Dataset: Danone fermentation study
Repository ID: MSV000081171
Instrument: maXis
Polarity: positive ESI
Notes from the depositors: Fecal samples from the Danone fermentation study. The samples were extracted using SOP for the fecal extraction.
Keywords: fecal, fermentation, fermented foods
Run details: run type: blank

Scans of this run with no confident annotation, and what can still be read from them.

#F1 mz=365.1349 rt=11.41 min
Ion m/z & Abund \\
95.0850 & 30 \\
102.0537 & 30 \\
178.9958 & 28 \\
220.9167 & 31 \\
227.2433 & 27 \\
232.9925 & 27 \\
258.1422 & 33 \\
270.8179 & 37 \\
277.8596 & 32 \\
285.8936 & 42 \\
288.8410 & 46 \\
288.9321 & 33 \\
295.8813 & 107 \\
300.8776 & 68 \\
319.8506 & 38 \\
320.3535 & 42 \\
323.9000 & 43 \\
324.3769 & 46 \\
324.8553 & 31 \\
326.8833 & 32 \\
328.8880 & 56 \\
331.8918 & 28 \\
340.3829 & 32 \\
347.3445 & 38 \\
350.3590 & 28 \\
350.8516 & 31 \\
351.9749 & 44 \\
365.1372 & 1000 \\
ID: Ion formula C20H22NaO5+; adduct and structure open. This ion alone may not settle the call.

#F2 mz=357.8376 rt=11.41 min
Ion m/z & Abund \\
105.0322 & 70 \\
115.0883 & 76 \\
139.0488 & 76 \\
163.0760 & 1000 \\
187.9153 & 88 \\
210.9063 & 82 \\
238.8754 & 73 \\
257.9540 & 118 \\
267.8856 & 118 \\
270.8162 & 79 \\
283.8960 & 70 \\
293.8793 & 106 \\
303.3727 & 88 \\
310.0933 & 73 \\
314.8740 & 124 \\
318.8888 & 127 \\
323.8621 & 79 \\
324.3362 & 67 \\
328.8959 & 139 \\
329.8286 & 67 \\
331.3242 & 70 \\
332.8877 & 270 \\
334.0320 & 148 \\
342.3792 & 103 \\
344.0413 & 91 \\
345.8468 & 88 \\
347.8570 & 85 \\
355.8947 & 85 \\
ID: Likely inorganic or metal-containing ion.

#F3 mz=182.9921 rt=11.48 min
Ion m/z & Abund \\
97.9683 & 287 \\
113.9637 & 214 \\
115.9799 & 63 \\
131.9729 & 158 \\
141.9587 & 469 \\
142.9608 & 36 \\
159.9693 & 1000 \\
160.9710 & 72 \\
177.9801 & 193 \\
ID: Likely inorganic or metal-containing ion.

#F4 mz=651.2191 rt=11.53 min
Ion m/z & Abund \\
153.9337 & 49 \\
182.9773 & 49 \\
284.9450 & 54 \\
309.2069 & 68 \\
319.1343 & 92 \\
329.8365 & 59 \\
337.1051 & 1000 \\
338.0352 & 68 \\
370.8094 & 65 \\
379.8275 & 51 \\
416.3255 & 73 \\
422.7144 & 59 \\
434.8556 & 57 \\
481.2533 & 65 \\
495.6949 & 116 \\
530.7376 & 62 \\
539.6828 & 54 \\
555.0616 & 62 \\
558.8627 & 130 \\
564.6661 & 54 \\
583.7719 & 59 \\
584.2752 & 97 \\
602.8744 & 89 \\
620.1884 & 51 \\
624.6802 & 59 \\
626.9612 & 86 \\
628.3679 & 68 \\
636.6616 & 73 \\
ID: Best ion formula, uncertain: C36H36NaO10+.
Annotated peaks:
- 182.9773 C3H3O9+

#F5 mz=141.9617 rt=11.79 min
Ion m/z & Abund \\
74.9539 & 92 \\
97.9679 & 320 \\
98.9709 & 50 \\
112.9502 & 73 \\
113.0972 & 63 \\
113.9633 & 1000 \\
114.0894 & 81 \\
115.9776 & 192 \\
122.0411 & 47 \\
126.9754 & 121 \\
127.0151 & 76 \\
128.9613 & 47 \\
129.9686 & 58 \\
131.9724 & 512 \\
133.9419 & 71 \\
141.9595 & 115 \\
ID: Likely inorganic or metal-containing ion.

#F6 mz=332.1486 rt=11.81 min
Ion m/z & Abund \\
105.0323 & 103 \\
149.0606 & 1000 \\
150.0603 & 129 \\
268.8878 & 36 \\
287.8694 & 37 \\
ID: Best ion formula, uncertain: C18H22NO5+. This ion alone may not settle the call.

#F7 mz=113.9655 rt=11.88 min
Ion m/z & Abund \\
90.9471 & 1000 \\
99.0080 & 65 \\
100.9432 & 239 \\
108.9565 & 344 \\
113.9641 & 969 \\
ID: Likely inorganic or metal-containing ion. This scan alone may not settle the call.

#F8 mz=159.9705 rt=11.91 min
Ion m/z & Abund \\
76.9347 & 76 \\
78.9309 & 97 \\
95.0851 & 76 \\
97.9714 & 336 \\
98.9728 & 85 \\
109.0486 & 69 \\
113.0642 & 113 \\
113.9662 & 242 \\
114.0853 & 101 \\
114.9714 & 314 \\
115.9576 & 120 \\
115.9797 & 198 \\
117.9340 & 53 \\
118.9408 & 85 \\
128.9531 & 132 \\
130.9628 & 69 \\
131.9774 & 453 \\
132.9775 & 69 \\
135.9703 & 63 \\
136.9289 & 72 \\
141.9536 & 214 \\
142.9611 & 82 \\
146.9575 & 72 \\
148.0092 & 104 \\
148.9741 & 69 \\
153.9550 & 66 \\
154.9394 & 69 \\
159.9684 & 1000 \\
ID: Likely inorganic or metal-containing ion.

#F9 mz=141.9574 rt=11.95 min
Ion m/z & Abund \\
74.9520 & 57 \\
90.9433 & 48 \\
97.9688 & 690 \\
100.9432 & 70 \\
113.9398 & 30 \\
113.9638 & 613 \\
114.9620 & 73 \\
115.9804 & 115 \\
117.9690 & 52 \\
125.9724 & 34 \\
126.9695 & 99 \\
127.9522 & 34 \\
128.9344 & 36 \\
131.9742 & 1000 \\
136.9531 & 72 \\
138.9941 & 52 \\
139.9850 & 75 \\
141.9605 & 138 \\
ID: Likely inorganic or metal-containing ion.

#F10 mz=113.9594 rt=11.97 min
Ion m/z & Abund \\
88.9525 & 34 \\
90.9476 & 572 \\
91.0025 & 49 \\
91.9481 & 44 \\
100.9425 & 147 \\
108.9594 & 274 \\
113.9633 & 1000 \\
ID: Likely inorganic or metal-containing ion.

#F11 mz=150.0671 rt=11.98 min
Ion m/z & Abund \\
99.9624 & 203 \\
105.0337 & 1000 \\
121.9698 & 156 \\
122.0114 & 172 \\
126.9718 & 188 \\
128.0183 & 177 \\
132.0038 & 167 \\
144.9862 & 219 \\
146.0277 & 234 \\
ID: Best ion formula, uncertain: C7H8N3O+. This scan alone may not settle the call.

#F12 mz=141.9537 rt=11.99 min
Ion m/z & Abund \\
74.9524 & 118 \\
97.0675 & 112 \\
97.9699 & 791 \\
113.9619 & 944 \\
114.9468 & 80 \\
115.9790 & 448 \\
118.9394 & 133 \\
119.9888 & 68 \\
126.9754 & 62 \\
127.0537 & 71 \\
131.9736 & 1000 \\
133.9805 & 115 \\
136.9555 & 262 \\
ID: Likely inorganic or metal-containing ion.

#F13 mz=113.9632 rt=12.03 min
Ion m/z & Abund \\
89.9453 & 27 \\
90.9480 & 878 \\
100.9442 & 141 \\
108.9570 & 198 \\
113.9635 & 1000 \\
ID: Likely inorganic or metal-containing ion.

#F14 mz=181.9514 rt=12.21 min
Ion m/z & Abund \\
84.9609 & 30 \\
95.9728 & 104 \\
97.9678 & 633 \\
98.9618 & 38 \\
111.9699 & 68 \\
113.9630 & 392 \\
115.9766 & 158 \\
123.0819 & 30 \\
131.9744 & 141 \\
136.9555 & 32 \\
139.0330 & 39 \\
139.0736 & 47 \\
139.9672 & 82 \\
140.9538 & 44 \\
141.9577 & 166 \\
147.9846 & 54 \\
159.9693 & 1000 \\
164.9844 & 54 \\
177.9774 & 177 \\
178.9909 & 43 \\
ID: Likely inorganic or metal-containing ion.

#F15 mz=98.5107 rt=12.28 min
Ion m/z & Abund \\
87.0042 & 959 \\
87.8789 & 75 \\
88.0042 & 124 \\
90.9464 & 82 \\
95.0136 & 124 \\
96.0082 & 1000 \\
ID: Formula: undetermined. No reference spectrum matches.

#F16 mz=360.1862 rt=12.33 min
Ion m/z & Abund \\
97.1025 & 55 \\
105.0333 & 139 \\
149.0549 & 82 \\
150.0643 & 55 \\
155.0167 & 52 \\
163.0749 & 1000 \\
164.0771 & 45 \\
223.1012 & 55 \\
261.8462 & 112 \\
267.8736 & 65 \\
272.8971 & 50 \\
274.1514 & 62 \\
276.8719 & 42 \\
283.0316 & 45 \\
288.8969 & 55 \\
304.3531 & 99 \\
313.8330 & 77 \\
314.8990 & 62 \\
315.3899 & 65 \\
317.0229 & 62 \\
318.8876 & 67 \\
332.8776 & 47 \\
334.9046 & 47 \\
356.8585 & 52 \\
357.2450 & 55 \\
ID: Best ion formula, uncertain: C13H30NO10+. The call may need more than this one scan.
Annotated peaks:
- 163.0749 C10H11O2+
- 105.0333 C7H5O+

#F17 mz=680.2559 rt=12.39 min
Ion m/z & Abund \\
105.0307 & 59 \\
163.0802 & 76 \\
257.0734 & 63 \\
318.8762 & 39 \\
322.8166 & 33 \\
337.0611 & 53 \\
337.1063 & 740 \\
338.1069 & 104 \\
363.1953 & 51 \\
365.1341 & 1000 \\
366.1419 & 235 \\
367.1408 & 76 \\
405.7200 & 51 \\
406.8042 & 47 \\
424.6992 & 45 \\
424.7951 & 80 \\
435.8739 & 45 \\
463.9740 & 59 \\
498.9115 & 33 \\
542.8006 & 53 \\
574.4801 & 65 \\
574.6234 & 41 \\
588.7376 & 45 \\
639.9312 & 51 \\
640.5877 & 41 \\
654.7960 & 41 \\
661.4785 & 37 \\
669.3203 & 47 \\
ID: Formula candidates: C32H42NO15+ 0.29. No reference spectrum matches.

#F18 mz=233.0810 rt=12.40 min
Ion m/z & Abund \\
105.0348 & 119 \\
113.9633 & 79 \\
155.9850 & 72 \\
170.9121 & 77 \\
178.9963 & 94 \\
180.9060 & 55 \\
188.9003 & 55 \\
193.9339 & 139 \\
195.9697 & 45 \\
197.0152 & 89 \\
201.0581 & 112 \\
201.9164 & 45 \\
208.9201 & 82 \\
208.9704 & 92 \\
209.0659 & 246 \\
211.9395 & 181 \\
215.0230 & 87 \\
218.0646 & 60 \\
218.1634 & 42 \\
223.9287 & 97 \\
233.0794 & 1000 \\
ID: Best ion formula, uncertain: C13H13O4+. This scan alone may not settle the call.

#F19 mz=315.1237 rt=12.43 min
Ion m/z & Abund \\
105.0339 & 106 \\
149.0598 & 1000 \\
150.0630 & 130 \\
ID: Likely Diethylene glycol dibenzoate, O=C(OCCOCCOC(=O)c1ccccc1)c1ccccc1 or a close isomer (C18H18O5, [M+H]+).
Ranked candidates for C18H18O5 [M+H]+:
- Diethylene glycol dibenzoate, O=C(OCCOCCOC(=O)c1ccccc1)c1ccccc1 (0.42)
- other (0.58)
Annotated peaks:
- 149.0598 C9H9O2+
- 105.0339 C7H5O+
